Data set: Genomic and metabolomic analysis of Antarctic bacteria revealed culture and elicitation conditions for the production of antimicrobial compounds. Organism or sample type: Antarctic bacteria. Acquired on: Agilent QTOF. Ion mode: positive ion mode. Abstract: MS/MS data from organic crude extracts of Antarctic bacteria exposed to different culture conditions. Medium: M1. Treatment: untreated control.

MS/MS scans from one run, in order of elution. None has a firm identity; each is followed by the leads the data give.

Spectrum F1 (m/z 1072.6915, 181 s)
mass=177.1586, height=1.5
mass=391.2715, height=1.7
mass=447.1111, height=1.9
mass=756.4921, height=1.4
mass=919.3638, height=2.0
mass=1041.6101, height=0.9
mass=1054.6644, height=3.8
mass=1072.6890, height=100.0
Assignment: [M+Na]+ of C54H95N7O13; a weak lead is Surfactin D, CC(C)CCCCCCCCCCC1CC(=O)NC(CCC(=O)O)C(=O)NC(CC(C)C)C(=O)NC(CC(C)C)C(=O)NC(C(C)C)C(=O)NC(CC(=O)O)C(=O)NC(CC(C)C)C(=O)NC(CC(C)C)C(=O)O1 or something close to it. A better scan would help confirm this. Confidence 0.67.
Candidates for C54H95N7O13 [M+Na]+, with the chance of each: Surfactin D, CC(C)CCCCCCCCCCC1CC(=O)NC(CCC(=O)O)C(=O)NC(CC(C)C)C(=O)NC(CC(C)C)C(=O)NC(C(C)C)C(=O)NC(CC(=O)O)C(=O)NC(CC(C)C)C(=O)NC(CC(C)C)C(=O)O1 (0.13); other (0.87)
Peak assignments: 177.1586 = C8H21N2O2+; 1054.6644 = C54H93N7NaO12+ (loss of H2O); 1072.6890 = precursor

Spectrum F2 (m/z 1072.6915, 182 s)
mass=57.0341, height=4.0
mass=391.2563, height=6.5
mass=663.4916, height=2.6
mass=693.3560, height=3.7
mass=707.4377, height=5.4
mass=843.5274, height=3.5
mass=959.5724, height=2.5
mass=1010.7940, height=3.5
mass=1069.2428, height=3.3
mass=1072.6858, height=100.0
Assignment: [M+Na]+ of C54H95N7O13; probably Surfactin D, CC(C)CCCCCCCCCCC1CC(=O)NC(CCC(=O)O)C(=O)NC(CC(C)C)C(=O)NC(CC(C)C)C(=O)NC(C(C)C)C(=O)NC(CC(=O)O)C(=O)NC(CC(C)C)C(=O)NC(CC(C)C)C(=O)O1 or a near isomer. Class: Peptidomimetics. A better scan would help confirm this. Confidence 0.72.
Candidates for C54H95N7O13 [M+Na]+, with the chance of each: Surfactin D, CC(C)CCCCCCCCCCC1CC(=O)NC(CCC(=O)O)C(=O)NC(CC(C)C)C(=O)NC(CC(C)C)C(=O)NC(C(C)C)C(=O)NC(CC(=O)O)C(=O)NC(CC(C)C)C(=O)NC(CC(C)C)C(=O)O1 (0.29); CCCC1NC(=O)C(CCC(=O)O)NC(=O)CC(CCCCCCCCCCCC(C)C)OC(=O)C(C(C)C)NC(=O)C(CC(C)C)NC(=O)C(CC(=O)O)NC(=O)C(CC(C)C)NC(=O)C(CC(C)C)NC1=O (0.04); CCCCCCCCCCCCCC1CC(=O)NC(CCC(=O)O)C(=O)NC(CC(C)C)C(=O)NC(CC(C)C)C(=O)NC(CC(C)C)C(=O)NC(CC(=O)O)C(=O)NC(CC(C)C)C(=O)NC(C(C)C)C(=O)O1 (0.04); other (0.63)
Peak assignments: 57.0341 = C3H5O+; 1072.6858 = precursor

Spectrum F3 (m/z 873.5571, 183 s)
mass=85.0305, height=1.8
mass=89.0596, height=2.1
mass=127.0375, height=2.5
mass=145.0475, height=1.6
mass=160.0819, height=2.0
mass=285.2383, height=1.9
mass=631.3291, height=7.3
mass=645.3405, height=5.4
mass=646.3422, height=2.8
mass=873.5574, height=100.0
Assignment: Fragments with one fitting formula: 89.0596 C4H9O2+. Possible markers: 89.0596 (polyethylene glycol unit). Formula: undetermined. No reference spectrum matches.
